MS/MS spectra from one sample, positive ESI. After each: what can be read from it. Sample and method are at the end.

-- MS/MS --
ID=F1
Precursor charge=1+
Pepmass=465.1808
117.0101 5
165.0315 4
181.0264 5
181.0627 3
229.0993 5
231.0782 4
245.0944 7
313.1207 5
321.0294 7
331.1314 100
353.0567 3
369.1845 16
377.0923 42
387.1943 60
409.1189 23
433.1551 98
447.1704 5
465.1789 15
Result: Precursor loses CH4O to 433.1551, C4H8 to 409.1189. Tentative formulas, best first: C20H35O8P2+, score 0.50. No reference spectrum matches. RT = 278 s

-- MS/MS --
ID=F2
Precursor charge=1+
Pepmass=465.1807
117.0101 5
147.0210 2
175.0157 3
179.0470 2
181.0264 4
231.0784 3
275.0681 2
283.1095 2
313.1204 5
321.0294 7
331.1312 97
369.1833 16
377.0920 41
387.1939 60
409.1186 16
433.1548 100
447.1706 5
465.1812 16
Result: Precursor loses CH4O to 433.1548, C4H8 to 409.1186. Tentative formulas, best first: C20H35O8P2+, score 0.55. If right, neutral C20H34O8P2, [M+H]+. Under C20H35O8P2+: fragment formulas: 447.1706 C20H33O7P2+, 433.1548 C19H31O7P2+, 409.1186 C16H27O8P2+, 377.0920 C15H23O7P2+, 369.1833 C19H30O5P+, 321.0294 C11H15O7P2+, 313.1204 C15H22O5P+, 181.0264 C5H10O5P+. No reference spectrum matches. RT = 268 s

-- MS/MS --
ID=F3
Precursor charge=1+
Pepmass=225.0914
105.0335 6 = C7H5O+
165.0703 22 = C13H9+ (loss of C2H4O2)
197.0966 100 = C14H13O+ (loss of CO)
225.0916 56 = C15H13O2+ (precursor)
Result: [M+H-H2O]+ of C15H14O3; best candidate, uncertain: methyl 2-hydroxy-2,2-diphenylacetate, COC(=O)C(O)(c1ccccc1)c1ccccc1. RT = 271 s.
Possible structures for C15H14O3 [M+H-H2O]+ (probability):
methyl 2-hydroxy-2,2-diphenylacetate, COC(=O)C(O)(c1ccccc1)c1ccccc1, p=69%
none of these, p=31%

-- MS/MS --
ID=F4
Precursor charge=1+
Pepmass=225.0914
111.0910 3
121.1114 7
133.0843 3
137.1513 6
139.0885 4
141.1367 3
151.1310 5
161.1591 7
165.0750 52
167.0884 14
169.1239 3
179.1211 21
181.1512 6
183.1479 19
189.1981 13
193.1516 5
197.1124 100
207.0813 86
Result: Composition C15H13O2+; not identified further. This scan alone may not settle the call. Much of the strong signal is not assigned to this ion. RT = 272 s

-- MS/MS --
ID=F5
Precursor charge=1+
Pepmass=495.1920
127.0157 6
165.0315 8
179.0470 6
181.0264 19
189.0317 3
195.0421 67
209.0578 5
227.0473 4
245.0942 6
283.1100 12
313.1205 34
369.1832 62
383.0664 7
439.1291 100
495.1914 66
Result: Precursor loses C4H8 to 439.1291. Tentative formulas, best first: C21H37O9P2+, score 0.29. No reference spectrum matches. RT = 279 s

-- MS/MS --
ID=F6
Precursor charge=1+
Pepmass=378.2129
95.0851 13 = C7H11+
97.0647 40 = C6H9O+
99.0440 54 = C5H7O2+
101.0594 25 = C5H9O2+
113.0603 23 = C6H9O2+
115.0755 29 = C6H11O2+
117.0102 100
118.0136 48
123.0809 25 = C8H11O+
131.0707 14 = C6H11O3+
141.0912 21 = C8H13O2+
142.0987 21
144.0636 20
147.0208 57
148.0238 27
256.8916 28
321.0292 25
322.0326 69
Result: Best ion formula, uncertain: C17H32NO8+. This scan alone may not settle the call. RT = 274 s

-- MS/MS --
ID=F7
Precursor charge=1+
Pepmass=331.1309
98.9842 2
101.0597 6 = C5H9O2+
175.0159 66 = C6H8O4P+
181.0263 2
227.0474 6 = C10H12O4P+
231.0785 20 = C10H16O4P+
275.0684 20 = C11H16O6P+ (loss of C4H8)
331.1314 100 = C15H24O6P+ (precursor)
Result: Best ion formula, uncertain: C15H24O6P+. RT = 289 s.
Possible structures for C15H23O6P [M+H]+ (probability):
CCCCOP(=O)(OCC1(CO)COC1)Oc1ccccc1 (in silico), p=15%
none of these, p=85%

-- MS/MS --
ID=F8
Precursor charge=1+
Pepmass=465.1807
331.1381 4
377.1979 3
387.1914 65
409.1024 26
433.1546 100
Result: Precursor loses CH4O to 433.1546. Tentative formulas, best first: C21H29N4O6S+, score 0.22. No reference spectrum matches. RT = 269 s

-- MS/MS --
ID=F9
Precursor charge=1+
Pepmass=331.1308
101.0597 6 = C5H9O2+
175.0158 65 = C6H8O4P+
181.0263 2
227.0473 6 = C10H12O4P+
231.0784 20 = C10H16O4P+
275.0684 19 = C11H16O6P+ (loss of C4H8)
331.1312 100 = C15H24O6P+ (precursor)
Result: Best ion formula, uncertain: C15H24O6P+. RT = 277 s.
Possible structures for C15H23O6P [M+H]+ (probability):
CCCCOP(=O)(OCC1(CO)COC1)Oc1ccccc1 (in silico), p=15%
none of these, p=85%

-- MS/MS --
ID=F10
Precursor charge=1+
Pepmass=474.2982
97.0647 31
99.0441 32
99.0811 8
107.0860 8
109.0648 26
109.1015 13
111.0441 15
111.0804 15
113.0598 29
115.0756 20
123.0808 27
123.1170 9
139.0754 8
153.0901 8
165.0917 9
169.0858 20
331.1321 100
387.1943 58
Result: Tentative formulas, best first: C24H45NO6P+, score 0.53. If right, neutral C24H44NO6P, [M+H]+. Under C24H45NO6P+: fragments: 387.1943 C19H32O6P+, 331.1321 C15H24O6P+, 169.0858 C9H13O3+, 165.0917 C10H13O2+, 139.0754 C8H11O2+, 123.1170 C9H15+, 123.0808 C8H11O+, 115.0756 C6H11O2+, 113.0598 C6H9O2+, 111.0804 C7H11O+, 111.0441 C6H7O2+, 109.1015 C8H13+, 109.0648 C7H9O+, 107.0860 C8H11+, 99.0811 C6H11O+, 99.0441 C5H7O2+, 97.0647 C6H9O+. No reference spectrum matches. RT = 280 s

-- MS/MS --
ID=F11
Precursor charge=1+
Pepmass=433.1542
117.0102 25
147.0210 13 = C5H8O3P+
165.0316 4 = C5H10O4P+
175.0160 4 = C6H8O4P+
231.0787 2
241.0634 2
244.9985 2
321.0296 21 = C11H15O7P2+
331.1318 2
332.1350 3
347.0818 5 = C14H21O6P2+ (loss of C5H10O)
377.0927 56 = C15H23O7P2+ (loss of C4H8)
388.1979 3
433.1552 100 = C19H31O7P2+ (precursor)
Result: Best ion formula, uncertain: C19H31O7P2+. RT = 274 s.
Possible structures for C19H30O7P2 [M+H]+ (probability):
CC(C)(C)c1ccc(OP2(=O)OCC3(COP(=O)(O)C3)CO2)c(C(C)(C)C)c1 (in silico), p=16%
none of these, p=84%

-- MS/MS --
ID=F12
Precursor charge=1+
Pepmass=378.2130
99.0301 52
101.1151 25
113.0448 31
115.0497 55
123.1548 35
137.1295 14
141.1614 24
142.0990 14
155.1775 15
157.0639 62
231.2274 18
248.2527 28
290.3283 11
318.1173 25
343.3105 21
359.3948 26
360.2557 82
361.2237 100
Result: Best ion formula, uncertain: C17H32NO8+. This scan alone may not settle the call. Much of the strong signal is not assigned to this ion. RT = 291 s

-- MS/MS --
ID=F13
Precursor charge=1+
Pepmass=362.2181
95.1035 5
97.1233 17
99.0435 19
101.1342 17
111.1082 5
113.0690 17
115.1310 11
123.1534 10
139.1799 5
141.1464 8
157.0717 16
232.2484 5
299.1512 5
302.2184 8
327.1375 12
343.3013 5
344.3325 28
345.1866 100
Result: Best ion formula, uncertain: C17H32NO7+. This scan alone may not settle the call. RT = 285 s

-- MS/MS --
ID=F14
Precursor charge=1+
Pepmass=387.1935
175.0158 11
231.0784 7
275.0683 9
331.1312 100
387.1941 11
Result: Precursor loses C4H8 to 331.1312. Tentative formulas, best first: C19H32O6P+, score 0.49. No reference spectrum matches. RT = 288 s

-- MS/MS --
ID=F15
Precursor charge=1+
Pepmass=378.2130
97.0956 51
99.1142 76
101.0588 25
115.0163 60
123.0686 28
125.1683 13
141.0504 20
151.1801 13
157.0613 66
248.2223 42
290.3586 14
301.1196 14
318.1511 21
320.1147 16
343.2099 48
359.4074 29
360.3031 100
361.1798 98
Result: Best ion formula, uncertain: C17H32NO8+. This scan alone may not settle the call. Much of the strong signal is not assigned to this ion. RT = 283 s

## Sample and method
Organism or sample type: Homo sapiens
Instrument: LTQ Velos ETD
Run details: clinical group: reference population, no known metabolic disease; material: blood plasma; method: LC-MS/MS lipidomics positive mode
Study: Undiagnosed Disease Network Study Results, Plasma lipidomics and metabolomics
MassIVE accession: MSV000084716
